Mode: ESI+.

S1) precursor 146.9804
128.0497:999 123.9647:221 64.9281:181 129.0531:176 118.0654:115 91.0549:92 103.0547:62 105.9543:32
No annotation. Retention 585 s. Energy setting: 55.

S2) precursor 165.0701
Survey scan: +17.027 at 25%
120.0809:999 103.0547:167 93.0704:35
Unknown. Retention 586 s. Energy setting: 55.

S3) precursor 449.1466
179.0857:999[C14H11+ (*CC1c2ccccc2-c2ccccc21)] 178.0779:438[C14H10+•] 165.0701:134[C13H9+ (*C1c2ccccc2-c2ccccc21)] 210.1855:66 95.0861:49[C7H11+] 180.0891:48 239.0156:42 81.0706:39
[M+Na]+ of C26H22N2O4, probably O=C(NC(Cc1c[nH]c2ccccc12)C(=O)O)OCC1c2ccccc2-c2ccccc21. Class: Fluorenes. This ion alone may not settle the call. Confidence 0.83. The spectrum may be mixed. Retention 586 s. Energy setting: 55.

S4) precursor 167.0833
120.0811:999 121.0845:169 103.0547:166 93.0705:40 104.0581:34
Fragments with one fitting formula: 120.0811 C8H10N+, 103.0547 C8H7+. The spectrum may be mixed. Retention 586 s. Energy setting: 55.

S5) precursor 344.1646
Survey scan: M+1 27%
179.0858:999[C14H11+ loss of C9H11NO2] 178.0779:524[C14H10+•] 120.0811:347[C8H10N+] 180.0891:59 103.0548:39
C23H22NO2+; most likely C23H21NO2 as [M+H]+. No structure assigned. Confidence 0.89. Retention 587 s. Energy setting: 55.
Possible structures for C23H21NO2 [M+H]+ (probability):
9H-fluoren-9-ylmethyl (2S)-2-amino-3-phenylpropanoate, NC(Cc1ccccc1)C(=O)OCC1c2ccccc2-c2ccccc21: 48%
2-(9H-fluoren-9-ylmethylamino)-3-phenylpropanoic acid, O=C(O)C(Cc1ccccc1)NCC1c2ccccc2-c2ccccc21: 16%
none of these: 36%

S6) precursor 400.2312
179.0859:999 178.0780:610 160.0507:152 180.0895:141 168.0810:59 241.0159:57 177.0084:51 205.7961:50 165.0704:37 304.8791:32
Best ion formula, uncertain: C23H31N2O4+. The selected precursor is its M+1 isotope peak. Confidence 0.79. Retention 587 s. Energy setting: 55.

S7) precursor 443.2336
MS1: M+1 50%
179.0859:999[C14H11+] 178.0780:468[C14H10+•] 91.0549:270[C7H7+] 86.0971:239[C5H12N+] 129.1026:127[C6H13N2O+] 165.0702:97[C13H9+] 180.0892:89 112.0762:75[C6H10NO+] 69.0707:65[C5H9+] 166.0733:61 158.0601:32 120.0811:30
Best ion formula, uncertain: C28H31N2O3+. Class: Fluorenes. Confidence 0.85. Retention 588 s. Energy setting: 55.

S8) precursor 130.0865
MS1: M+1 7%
74.0244:999[C2H4NO2+ loss of C4H8] 69.0707:474[C5H9+ loss of CH3NO2] 103.0547:309 62.0245:109[CH4NO2+ loss of C5H8] 86.0971:108[C5H12N+ loss of CO2] 57.0708:72[C4H9+ loss of C2H3NO2] 84.0815:66[C5H10N+ loss of CH2O2] 112.0764:62[C6H10NO+ loss of H2O] 65.9203:55 100.8689:51 104.8973:48 65.9222:46 106.9999:45 51.0497:43
C6H12NO2+; most likely C6H11NO2 as [M+H]+. No structure assigned. Confidence 0.77. Retention 588 s. Energy setting: 55.
Possible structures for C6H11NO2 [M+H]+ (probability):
pent-1-enylcarbamic acid, CCCC=CNC(=O)O: 11%
none of these: 89%

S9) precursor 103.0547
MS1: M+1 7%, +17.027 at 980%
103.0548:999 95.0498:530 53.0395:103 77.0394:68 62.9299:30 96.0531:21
Fragments with one fitting formula: 77.0394 C6H5+. Retention 588 s. Energy setting: 55.

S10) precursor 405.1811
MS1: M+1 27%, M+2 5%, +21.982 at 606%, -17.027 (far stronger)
179.0861:999[C14H11+] 178.0779:389[C14H10+•] 120.0812:288[C8H10N+] 304.8719:271 180.0898:246 181.0925:116 165.0700:58[C13H9+] 164.1262:50 139.0871:42[C7H11N2O+] 163.1230:34 65.9412:34 346.2881:33 65.9546:32 50.9208:32 139.9523:31 90.9116:30
Tentatively Fmoc-phenylalanine, O=C(NC(Cc1ccccc1)C(=O)O)OCC1c2ccccc2-c2ccccc21 (C24H21NO4, [M+NH4]+). Confidence 0.65. Retention 588 s. Energy setting: 55.
Possible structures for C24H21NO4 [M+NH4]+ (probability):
Fmoc-phenylalanine, O=C(NC(Cc1ccccc1)C(=O)O)OCC1c2ccccc2-c2ccccc21: 65%
none of these: 35%

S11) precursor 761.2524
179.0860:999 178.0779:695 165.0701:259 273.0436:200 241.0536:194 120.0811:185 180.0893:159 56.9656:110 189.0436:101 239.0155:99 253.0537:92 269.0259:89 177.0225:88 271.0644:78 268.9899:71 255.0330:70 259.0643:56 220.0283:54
Fragments with one fitting formula: 120.0811 C8H10N+. The spectrum may be mixed. Retention 589 s. Energy setting: 55.

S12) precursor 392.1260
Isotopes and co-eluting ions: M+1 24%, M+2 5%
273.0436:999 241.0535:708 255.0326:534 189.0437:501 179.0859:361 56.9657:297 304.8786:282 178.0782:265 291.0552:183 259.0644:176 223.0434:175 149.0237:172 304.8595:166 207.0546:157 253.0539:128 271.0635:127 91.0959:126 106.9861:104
Best ion formula, uncertain: C21H23KNO4+. Some main peaks are unassigned, so the spectrum may be mixed. Retention 590 s. Energy setting: 55.

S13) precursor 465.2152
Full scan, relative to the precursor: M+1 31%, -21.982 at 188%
179.0859:999[C14H11+] 178.0778:501[C14H10+•] 180.0894:181 216.0331:100 234.0435:62 86.0971:51[C5H12N+] 84.0815:50[C5H10N+] 61.0326:42 70.0659:41[C4H8N+] 218.0484:41 304.8663:38 65.8910:38 303.0235:38 189.7976:38 152.1856:36 225.0450:36 131.0238:36 50.0374:35
Best ion formula, uncertain: C25H29N4O5+. Confidence 0.83. Retention 591 s. Energy setting: 55.

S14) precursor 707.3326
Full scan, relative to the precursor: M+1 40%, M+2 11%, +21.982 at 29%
179.0857:999[C14H11+] 178.0779:417[C14H10+•] 86.0971:210[C5H12N+] 180.0890:73 202.0957:73 304.8734:51
Best ion formula, uncertain: C42H47N2O8+. Confidence 0.83. Retention 592 s. Energy setting: 55.
Possible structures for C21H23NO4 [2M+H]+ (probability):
Fmoc-L-leucine, CC(C)CC(NC(=O)OCC1c2ccccc2-c2ccccc21)C(=O)O: 30%
FMOC-L-Isoleucine, CCC(C)C(NC(=O)OCC1c2ccccc2-c2ccccc21)C(=O)O: 13%
Fmoc-Nle-OH, CCCCC(NC(=O)OCC1c2ccccc2-c2ccccc21)C(=O)O: 7%
CC(C)(C)C(NC(=O)OCC1c2ccccc2-c2ccccc21)C(=O)O: 4%
CC(C)C(C)(NC(=O)OCC1c2ccccc2-c2ccccc21)C(=O)O: 3%
none of these: 43%

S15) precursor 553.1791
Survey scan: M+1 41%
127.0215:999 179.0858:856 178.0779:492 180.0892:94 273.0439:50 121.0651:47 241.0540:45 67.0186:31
Unassigned. Retention 594 s. Energy setting: 55.

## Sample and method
Species: Bacteroides fragilis
Instrument: Thermo Q-Exactive HF
Study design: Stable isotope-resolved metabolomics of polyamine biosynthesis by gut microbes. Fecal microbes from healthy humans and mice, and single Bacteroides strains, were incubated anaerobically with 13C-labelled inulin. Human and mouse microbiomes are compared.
Sample metadata: method: Fmoc-derivatization-LC-HRMS; treatment: 13C-labelled inulin tracer; strain: ATCC 25285; material: microbial cells; time: 24 h
Data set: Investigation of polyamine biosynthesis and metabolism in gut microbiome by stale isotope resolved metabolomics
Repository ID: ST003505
